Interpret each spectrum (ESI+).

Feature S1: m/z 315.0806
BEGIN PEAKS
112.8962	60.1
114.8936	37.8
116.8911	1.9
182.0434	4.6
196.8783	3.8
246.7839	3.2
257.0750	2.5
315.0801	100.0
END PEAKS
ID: Ion formula probably C10H16N2NaO8+. Retention 0.8 min.

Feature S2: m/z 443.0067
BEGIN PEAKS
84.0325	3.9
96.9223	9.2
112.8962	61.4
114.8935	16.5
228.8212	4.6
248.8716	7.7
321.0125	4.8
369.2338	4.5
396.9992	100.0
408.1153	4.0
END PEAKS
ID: Likely inorganic or metal-containing ion. Retention 0.8 min.

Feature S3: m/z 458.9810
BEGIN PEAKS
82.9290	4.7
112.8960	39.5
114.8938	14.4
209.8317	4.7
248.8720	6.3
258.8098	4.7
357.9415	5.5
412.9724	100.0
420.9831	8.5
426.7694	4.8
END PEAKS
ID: Likely inorganic or metal-containing ion. Retention 0.8 min.

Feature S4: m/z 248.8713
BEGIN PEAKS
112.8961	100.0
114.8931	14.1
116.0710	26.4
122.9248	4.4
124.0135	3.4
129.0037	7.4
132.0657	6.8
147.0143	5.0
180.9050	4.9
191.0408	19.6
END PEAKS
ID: Not annotated. Retention 0.8 min.

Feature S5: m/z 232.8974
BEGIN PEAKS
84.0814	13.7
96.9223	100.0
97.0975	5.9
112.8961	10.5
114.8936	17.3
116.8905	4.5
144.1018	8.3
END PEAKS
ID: Likely inorganic or metal-containing ion. Retention 0.8 min.

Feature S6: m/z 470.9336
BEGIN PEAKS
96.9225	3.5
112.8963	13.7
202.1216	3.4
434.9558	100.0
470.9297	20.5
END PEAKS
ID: Likely inorganic or metal-containing ion. Retention 0.8 min.

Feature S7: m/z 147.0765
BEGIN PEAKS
68.1304	12.3
76.2302	4.2
84.0451	100.0 = C4H6NO+ (loss of CH5NO2)
84.0815	11.3
108.3320	4.7
130.0502	56.3 = C5H8NO3+ (loss of NH3)
END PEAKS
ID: Glutamine, NC(=O)CCC(N)C(=O)O; C5H10N2O3, [M+H]+. No standard was run. Likely class: Carboxylic acids and derivatives. Retention 0.8 min.
Chance of each structure for C5H10N2O3 [M+H]+: Glutamine, NC(=O)CCC(N)C(=O)O: 91% | other: 9%

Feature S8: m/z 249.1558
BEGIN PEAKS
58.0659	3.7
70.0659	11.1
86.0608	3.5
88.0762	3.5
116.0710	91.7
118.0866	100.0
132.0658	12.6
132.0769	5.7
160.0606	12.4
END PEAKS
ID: Ranked ion formulas (unconfirmed): C9H21N4O4+ (100% of fragment height). The first would be C9H20N4O4 as [M+H]+. Under C9H21N4O4+: peaks explained: 160.0606 C6H10NO4+, 132.0769 C4H10N3O2+, 132.0658 C5H10NO3+, 118.0866 C5H12NO2+, 116.0710 C5H10NO2+, 70.0659 C4H8N+. Retention 0.9 min.

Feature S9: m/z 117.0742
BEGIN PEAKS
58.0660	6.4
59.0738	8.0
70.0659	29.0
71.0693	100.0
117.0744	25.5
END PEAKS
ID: Ion formula C5H10NO2+; adduct and structure open. The selected precursor is its M+1 isotope peak. Retention 0.9 min.

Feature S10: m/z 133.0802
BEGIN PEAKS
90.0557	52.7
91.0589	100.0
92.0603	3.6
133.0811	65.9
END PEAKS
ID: Ion formula C4H10N3O2+; adduct and structure open. The selected precursor is its M+1 isotope peak. Retention 0.9 min.

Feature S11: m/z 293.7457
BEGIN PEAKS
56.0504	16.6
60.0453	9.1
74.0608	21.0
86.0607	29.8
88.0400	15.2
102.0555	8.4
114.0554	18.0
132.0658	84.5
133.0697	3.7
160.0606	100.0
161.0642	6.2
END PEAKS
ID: No annotation. Retention 0.9 min.

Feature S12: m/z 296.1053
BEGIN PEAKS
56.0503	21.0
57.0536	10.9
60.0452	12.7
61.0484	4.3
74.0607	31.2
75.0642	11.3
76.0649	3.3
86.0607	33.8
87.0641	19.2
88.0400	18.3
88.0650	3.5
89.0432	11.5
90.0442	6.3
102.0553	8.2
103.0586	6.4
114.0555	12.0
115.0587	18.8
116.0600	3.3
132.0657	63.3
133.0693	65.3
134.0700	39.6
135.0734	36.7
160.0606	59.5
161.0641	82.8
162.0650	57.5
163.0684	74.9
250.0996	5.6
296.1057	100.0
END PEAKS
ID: Not annotated. Retention 0.9 min.

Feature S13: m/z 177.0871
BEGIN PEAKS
56.0504	90.0 = C3H6N+
70.0658	3.5
74.0609	3.5
86.0606	3.6
88.0398	3.2
102.0555	100.0 = C4H8NO2+ (piece *CCNCC(=O)O)
114.0553	4.0
131.0817	13.4 = C5H11N2O2+ (loss of CH2O2)
132.0658	13.3 = C5H10NO3+ (loss of CH3NO)
159.0766	8.4 = C6H11N2O3+ (loss of H2O)
160.0607	15.6 = C6H10NO4+ (loss of NH3)
177.0871	24.5 = precursor
END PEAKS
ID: Likely Ethylenediaminediacetic acid, O=C(O)CNCCNCC(=O)O (C6H12N2O4, [M+H]+). Likely class: Carboxylic acids and derivatives. Retention 0.9 min.
Chance of each structure for C6H12N2O4 [M+H]+: Ethylenediaminediacetic acid, O=C(O)CNCCNCC(=O)O: 71% | 2-[2-aminoethyl(carboxymethyl)amino]acetic acid, NCCN(CC(=O)O)CC(=O)O: 11% | other: 18%

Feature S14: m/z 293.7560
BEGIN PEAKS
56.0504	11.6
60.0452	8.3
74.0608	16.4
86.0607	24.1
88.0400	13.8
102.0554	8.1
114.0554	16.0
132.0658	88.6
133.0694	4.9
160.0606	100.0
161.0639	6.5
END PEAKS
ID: Unknown. Retention 0.9 min.

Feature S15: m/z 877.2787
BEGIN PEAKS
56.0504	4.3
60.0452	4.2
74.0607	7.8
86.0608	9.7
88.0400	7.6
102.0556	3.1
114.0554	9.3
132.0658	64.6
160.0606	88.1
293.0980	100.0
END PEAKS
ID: No annotation. Retention 0.9 min.

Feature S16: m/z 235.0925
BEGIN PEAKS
56.0504	96.5 = C3H6N+
60.0452	4.5 = C2H6NO+
74.0608	5.0 = C3H8NO+
86.0608	9.3 = C4H8NO+
88.0399	5.9 = C3H6NO2+
102.0555	100.0 = C4H8NO2+ (piece *CCNCC(=O)O)
114.0556	4.7 = C5H8NO2+
132.0657	24.3 = C5H10NO3+
160.0606	27.8 = C6H10NO4+ (piece *CCN(CC(=O)O)CC(=O)O)
189.0872	14.5 = C7H13N2O4+ (loss of CH2O2)
217.0819	10.7
235.0927	38.3 = precursor
END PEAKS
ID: Likely Ethylenediaminetriacetic acid, O=C(O)CNCCN(CC(=O)O)CC(=O)O (C8H14N2O6, [M+H]+). Likely class: Carboxylic acids and derivatives. Retention 0.9 min.
Chance of each structure for C8H14N2O6 [M+H]+: Ethylenediaminetriacetic acid, O=C(O)CNCCN(CC(=O)O)CC(=O)O: 71% | other: 29%

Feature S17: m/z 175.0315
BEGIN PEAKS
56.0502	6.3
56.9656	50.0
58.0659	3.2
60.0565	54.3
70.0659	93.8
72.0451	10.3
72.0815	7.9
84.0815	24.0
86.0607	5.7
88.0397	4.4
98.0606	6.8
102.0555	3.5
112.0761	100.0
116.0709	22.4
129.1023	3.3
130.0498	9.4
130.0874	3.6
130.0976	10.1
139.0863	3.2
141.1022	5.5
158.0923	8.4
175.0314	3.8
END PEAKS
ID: No annotation. Retention 1.0 min.

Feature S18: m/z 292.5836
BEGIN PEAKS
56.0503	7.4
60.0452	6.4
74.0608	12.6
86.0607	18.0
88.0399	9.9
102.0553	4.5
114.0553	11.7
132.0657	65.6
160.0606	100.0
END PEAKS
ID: No annotation. Retention 1.0 min.

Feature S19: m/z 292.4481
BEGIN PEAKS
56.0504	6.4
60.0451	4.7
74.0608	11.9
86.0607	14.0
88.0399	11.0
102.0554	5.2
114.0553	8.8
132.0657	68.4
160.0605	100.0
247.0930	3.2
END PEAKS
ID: Unknown. Retention 1.0 min.

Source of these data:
Organism or sample type: Mus musculus
Instrument: Q Exactive
Preparation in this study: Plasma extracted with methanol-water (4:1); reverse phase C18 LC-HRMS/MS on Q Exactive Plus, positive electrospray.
Material: blood plasma
Strain: C57Bl/6j
Treatment: antibiotics
Health: healthy
Extract: methanol-water (4:1)
Method: C18 positive, Q Exactive Plus
Project: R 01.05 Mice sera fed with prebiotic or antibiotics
Tags: C57Bl/6, Mice, plasma
Repository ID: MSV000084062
